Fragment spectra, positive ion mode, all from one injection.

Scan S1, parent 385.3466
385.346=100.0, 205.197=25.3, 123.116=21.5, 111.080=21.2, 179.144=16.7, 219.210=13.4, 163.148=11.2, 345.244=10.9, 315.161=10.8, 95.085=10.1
Best ion formula, uncertain: C27H45O+. Elutes at 10.4 min.

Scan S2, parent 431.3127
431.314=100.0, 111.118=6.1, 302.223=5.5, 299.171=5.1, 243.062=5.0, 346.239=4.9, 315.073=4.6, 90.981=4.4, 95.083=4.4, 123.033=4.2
Best ion formula, uncertain: C25H44NaO4+. This ion alone may not settle the call. Elutes at 10.4 min.

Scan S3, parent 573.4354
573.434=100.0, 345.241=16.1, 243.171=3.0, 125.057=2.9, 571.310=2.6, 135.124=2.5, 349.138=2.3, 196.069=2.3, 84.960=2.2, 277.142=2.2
Best ion formula, uncertain: C30H62NaO8+. This ion alone may not settle the call. Elutes at 10.5 min.

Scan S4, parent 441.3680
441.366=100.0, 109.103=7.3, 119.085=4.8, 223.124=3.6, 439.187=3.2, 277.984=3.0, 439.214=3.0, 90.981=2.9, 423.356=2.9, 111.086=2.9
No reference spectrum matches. Formula: undetermined. Neutral losses: H2O to 423.356. Low-mass fragments fit 119.085 C9H11+. Elutes at 10.5 min.

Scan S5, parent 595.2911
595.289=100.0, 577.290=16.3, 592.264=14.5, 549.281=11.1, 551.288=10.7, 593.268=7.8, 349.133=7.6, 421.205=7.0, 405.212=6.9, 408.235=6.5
Best ion formula, uncertain: C35H39N4O5+. A better scan would help confirm this. Elutes at 10.5 min.

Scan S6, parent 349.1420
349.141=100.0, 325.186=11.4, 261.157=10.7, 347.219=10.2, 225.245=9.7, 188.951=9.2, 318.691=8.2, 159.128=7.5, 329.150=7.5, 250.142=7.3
Best ion formula, uncertain: C20H22NaO4+. A better scan would help confirm this. Elutes at 10.5 min.

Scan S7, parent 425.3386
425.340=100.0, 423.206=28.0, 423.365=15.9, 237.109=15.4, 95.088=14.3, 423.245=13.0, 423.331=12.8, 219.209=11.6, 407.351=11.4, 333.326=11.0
Best ion formula, uncertain: C27H46NaO2+. This ion alone may not settle the call. Elutes at 10.5 min.

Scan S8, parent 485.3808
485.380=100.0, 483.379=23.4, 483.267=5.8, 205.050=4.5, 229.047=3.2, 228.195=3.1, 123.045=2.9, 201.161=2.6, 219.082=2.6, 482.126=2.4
Best ion formula, uncertain: C26H54NaO6+. This ion alone may not settle the call. Elutes at 10.5 min.

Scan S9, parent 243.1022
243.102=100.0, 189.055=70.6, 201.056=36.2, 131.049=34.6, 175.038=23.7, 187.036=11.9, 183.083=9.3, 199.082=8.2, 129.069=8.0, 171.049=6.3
Ion C15H15O3+, likely [M+H]+ of C15H14O3; structure open. A better scan would help confirm this. Estimated probability 0.78. Elutes at 10.6 min.
Peaks:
  243.102 C15H15O3+ (precursor)
  189.055 C11H9O3+
  131.049 C9H7O+
  129.069 C10H9+

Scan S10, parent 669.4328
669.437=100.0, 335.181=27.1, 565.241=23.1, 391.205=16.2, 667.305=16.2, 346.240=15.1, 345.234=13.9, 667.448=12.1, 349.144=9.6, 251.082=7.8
Best ion formula, uncertain: C40H61O8+. A better scan would help confirm this. Elutes at 10.6 min.

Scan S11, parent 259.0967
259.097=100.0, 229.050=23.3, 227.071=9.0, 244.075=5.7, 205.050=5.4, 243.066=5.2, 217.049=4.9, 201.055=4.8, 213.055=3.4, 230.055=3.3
Ion C15H15O4+, likely [M+H]+ of C15H14O4; structure open. Elutes at 10.6 min.

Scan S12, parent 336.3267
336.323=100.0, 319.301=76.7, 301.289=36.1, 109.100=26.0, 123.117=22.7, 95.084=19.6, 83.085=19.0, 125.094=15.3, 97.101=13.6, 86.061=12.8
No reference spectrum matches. Formula: undetermined. Neutral losses: H2O + NH3 to 301.289. Low-mass fragments fit 123.117 C9H15+, 97.101 C7H13+, 86.061 C4H8NO+, 83.085 C6H11+. Elutes at 10.6 min.

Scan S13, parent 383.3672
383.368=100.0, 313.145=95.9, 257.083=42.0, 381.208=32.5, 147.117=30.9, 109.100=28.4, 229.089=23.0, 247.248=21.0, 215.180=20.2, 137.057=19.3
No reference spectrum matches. Formula: undetermined. Low-mass fragments fit 147.117 C11H15+. Elutes at 10.6 min.

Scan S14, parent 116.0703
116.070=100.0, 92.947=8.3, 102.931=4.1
Best ion formula, uncertain: C5H10NO2+. A better scan would help confirm this. Elutes at 10.6 min.

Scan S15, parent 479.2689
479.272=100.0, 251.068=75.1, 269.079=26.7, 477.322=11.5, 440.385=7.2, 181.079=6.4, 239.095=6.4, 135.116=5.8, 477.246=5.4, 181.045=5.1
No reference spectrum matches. Formula: undetermined. Low-mass fragments fit 135.116 C10H15+. Elutes at 10.6 min.

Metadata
Sample origin: Citrus sinensis
Mass spectrometer: maXis 4G
Preparation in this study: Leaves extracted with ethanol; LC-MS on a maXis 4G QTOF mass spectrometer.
Material: leaf
Extract: ethanol
Method: maXis 4G LC-MS
Title: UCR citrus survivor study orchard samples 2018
